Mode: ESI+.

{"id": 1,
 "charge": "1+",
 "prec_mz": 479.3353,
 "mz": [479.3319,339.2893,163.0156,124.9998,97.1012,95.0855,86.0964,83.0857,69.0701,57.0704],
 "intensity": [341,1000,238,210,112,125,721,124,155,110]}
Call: By mass alone: 97.1012 C7H13+, 95.0855 C7H11+, 86.0964 C5H12N+, 83.0857 C6H11+, 69.0701 C5H9+, 57.0704 C4H9+. Elutes at 6.3 min.

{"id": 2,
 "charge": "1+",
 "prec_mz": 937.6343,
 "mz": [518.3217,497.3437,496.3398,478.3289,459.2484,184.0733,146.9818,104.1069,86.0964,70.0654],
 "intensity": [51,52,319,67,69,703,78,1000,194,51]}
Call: By mass alone: 104.1069 C5H14NO+, 86.0964 C5H12N+, 70.0654 C4H8N+. Elutes at 6.3 min.

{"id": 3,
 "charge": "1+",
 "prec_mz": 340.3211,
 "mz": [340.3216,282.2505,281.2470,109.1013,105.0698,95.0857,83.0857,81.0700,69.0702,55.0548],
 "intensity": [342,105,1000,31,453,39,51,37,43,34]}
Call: Likely the lipid FA 16:1 ester of choline (C21H42NO2, [M]+). Estimated probability 0.73. Elutes at 6.5 min.
Assigned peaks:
  69.0702: C5H9+
  83.0857: C6H11+
  105.0698: C8H9+
  281.2470: C18H33O2+ (C3H9N lost)
  340.3216: C21H42NO2+ precursor

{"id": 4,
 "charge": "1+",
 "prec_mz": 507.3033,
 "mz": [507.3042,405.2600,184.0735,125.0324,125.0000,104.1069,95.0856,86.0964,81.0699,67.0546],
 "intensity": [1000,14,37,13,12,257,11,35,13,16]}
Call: By mass alone: 104.1069 C5H14NO+, 86.0964 C5H12N+, 67.0546 C5H7+. Elutes at 6.5 min.

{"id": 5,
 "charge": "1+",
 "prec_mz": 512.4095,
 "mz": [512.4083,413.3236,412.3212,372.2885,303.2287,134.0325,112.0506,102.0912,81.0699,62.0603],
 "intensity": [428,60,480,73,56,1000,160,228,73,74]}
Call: By mass alone: 112.0506 C4H6N3O+, 102.0912 C5H12NO+, 81.0699 C6H9+, 62.0603 C2H8NO+. Elutes at 6.7 min.

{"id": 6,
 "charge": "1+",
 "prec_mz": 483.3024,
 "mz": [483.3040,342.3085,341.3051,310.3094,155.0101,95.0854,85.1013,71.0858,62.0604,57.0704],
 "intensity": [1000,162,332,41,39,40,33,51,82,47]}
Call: By mass alone: 95.0854 C7H11+, 85.1013 C6H13+, 71.0858 C5H11+, 62.0604 C2H8NO+, 57.0704 C4H9+. Elutes at 6.8 min.

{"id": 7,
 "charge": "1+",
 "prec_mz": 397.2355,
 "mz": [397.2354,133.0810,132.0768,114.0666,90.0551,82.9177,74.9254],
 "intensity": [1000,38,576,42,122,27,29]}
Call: Tentative composition C23H34NaO4+. This ion alone may not settle the call. Elutes at 6.8 min.

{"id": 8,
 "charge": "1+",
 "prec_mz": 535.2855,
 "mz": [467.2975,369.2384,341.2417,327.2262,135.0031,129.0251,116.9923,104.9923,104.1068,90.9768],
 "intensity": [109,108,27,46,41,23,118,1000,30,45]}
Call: Ranked ion formulas (unconfirmed): C26H48O7PS+ (score 0.11, explains 85%). Elutes at 7.1 min.

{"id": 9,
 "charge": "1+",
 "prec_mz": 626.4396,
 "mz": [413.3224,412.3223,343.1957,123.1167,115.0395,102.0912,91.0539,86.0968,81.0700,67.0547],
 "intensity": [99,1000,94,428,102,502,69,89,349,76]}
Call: By mass alone: 123.1167 C9H15+, 115.0395 C5H7O3+, 102.0912 C5H12NO+, 91.0539 C7H7+, 86.0968 C5H12N+, 81.0700 C6H9+, 67.0547 C5H7+. Elutes at 7.3 min.

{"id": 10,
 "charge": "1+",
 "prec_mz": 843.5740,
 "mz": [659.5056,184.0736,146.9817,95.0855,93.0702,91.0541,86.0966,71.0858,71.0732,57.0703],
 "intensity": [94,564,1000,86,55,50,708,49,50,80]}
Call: By mass alone: 95.0855 C7H11+, 93.0702 C7H9+, 86.0966 C5H12N+, 57.0703 C4H9+. Elutes at 7.4 min.

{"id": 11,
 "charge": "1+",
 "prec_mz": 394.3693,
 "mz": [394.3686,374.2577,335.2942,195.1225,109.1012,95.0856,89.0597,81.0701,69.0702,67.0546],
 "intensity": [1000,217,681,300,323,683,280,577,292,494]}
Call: Likely formula C25H48NO2 ([M]+, ion C25H48NO2+). A better scan would help confirm this. Estimated probability 0.79. Elutes at 7.4 min.
Assigned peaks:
  67.0546: C5H7+
  69.0702: C5H9+
  81.0701: C6H9+
  95.0856: C7H11+
  109.1012: C8H13+
  335.2942: C22H39O2+ (C3H9N lost)
  394.3686: C25H48NO2+ precursor

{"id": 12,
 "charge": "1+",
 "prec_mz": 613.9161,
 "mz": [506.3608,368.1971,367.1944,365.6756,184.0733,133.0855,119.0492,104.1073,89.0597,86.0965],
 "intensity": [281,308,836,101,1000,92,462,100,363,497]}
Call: By mass alone: 104.1073 C5H14NO+, 89.0597 C4H9O2+, 86.0965 C5H12N+. Elutes at 7.5 min.

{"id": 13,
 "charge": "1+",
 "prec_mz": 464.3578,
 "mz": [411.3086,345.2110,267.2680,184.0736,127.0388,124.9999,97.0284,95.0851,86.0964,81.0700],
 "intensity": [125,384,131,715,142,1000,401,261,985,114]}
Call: By mass alone: 127.0388 C6H7O3+, 97.0284 C5H5O2+, 95.0851 C7H11+, 86.0964 C5H12N+, 81.0700 C6H9+. Elutes at 7.7 min.

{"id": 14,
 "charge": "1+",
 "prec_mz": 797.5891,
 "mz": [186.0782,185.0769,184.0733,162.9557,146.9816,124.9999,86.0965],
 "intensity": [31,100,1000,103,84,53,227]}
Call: Tentative composition C45H83NO8P+. Elutes at 7.8 min.

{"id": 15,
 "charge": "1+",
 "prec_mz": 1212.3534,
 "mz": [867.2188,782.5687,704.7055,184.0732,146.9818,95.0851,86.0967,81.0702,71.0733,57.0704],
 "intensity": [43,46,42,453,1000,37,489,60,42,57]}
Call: By mass alone: 86.0967 C5H12N+, 81.0702 C6H9+, 57.0704 C4H9+. Elutes at 8.0 min.

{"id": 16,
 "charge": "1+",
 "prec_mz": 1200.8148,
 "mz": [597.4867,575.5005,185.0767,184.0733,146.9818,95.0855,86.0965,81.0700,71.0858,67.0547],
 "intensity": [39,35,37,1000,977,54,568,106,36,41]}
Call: By mass alone: 95.0855 C7H11+, 86.0965 C5H12N+, 81.0700 C6H9+. Elutes at 8.2 min.

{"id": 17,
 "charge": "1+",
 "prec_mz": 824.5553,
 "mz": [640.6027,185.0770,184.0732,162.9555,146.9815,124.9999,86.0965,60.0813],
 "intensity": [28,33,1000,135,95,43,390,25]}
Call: Tentative composition C47H80NNaO7P+. This ion alone may not settle the call. Estimated probability 0.55. Elutes at 8.4 min.
Assigned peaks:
  86.0965: C5H12N+
  146.9815: C2H5NaO4P+
